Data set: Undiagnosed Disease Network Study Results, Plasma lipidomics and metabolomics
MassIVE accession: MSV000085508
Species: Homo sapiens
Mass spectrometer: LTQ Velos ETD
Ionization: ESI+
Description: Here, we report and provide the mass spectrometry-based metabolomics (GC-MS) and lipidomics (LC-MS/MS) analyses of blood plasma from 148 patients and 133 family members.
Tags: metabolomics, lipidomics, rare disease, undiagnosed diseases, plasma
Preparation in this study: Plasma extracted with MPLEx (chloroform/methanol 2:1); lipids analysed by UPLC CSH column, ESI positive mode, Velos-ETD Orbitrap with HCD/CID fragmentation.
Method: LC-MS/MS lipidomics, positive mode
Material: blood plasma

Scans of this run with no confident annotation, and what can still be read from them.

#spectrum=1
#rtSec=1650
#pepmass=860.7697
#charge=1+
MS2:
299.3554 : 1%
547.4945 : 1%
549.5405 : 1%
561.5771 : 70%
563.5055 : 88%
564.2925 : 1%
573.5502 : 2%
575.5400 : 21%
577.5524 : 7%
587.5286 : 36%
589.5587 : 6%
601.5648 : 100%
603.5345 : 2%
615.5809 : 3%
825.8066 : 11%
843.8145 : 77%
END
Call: Tentative composition C54H102NO6+. A better scan would help confirm this. Estimated probability 0.78.
Fragment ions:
589.5587 = C39H73O3+
587.5286 = C38H69NO3+•
575.5400 = C38H71O3+
563.5055 = C36H67O4+

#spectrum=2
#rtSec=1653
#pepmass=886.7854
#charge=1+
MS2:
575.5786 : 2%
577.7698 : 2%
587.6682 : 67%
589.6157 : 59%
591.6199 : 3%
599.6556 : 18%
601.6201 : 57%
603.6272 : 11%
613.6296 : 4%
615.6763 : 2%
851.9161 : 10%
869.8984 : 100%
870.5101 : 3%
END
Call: Tentative composition C56H104NO6+. A better scan would help confirm this.

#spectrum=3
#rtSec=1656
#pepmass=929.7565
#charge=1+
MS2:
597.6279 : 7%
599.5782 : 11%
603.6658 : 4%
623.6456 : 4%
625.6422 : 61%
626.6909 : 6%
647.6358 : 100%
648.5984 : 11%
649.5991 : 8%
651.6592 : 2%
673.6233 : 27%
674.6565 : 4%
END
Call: Likely formula C59H102O6 ([M+Na]+, ion C59H102NaO6+). Class: Glycerolipids. A better scan would help confirm this. Estimated probability 0.90.
Fragment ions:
673.6233 = C46H82NaO+
647.6358 = C43H83O3+
599.5782 = C41H75O2+

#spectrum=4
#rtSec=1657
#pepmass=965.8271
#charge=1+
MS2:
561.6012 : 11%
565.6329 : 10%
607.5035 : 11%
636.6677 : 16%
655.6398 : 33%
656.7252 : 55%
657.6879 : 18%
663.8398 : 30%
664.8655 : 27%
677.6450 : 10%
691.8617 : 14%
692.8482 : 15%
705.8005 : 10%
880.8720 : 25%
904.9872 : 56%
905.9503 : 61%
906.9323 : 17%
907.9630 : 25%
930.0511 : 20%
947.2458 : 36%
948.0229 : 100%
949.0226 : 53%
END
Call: Tentative composition C61H109N2O6+. Another ion of the same compound would help confirm this.

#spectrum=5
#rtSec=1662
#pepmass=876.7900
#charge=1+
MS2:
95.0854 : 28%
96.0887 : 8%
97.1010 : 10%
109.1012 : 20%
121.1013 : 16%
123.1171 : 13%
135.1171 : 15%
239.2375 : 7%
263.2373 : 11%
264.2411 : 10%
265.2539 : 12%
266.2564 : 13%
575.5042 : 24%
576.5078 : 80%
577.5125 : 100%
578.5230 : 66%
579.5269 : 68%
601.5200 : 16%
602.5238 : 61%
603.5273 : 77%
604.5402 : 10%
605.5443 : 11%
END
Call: Tentative composition C55H104NO6+. The selected precursor is its M+2 isotope peak.

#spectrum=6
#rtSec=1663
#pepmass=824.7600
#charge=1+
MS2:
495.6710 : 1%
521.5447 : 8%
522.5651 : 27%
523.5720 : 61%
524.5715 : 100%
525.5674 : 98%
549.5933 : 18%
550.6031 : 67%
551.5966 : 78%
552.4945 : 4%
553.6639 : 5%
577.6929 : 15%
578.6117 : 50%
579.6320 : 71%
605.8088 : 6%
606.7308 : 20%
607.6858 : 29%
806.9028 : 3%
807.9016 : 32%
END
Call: Tentative composition C51H100NO6+. The selected precursor is its M+2 isotope peak.

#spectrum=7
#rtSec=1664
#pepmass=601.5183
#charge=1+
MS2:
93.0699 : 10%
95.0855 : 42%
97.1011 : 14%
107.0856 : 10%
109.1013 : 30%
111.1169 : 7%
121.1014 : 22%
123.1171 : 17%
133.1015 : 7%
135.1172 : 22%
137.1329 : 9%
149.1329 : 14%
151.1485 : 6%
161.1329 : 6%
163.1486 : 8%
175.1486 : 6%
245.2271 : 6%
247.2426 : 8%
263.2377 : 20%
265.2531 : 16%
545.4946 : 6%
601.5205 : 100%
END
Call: Tentative composition C39H69O4+. Estimated probability 0.85.
Fragment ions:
601.5205 = C39H69O4+ precursor
545.4946 = C36H65O3+ loss of C3H4O
265.2531 = C18H33O+
263.2377 = C18H31O+
247.2426 = C18H31+
245.2271 = C18H29+
175.1486 = C13H19+
163.1486 = C12H19+
161.1329 = C12H17+
151.1485 = C11H19+
149.1329 = C11H17+
137.1329 = C10H17+
135.1172 = C10H15+
133.1015 = C10H13+
123.1171 = C9H15+
121.1014 = C9H13+
111.1169 = C8H15+
109.1013 = C8H13+
107.0856 = C8H11+
97.1011 = C7H13+
95.0855 = C7H11+
93.0699 = C7H9+

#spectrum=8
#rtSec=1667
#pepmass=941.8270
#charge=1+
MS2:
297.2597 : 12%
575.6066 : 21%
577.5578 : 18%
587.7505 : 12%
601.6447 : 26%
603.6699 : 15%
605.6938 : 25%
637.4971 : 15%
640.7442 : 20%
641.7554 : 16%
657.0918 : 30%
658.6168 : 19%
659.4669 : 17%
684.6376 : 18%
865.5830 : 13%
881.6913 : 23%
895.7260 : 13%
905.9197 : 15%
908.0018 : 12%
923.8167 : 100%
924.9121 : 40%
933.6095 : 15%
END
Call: Tentative composition C59H109N2O6+. Another ion of the same compound would help confirm this.
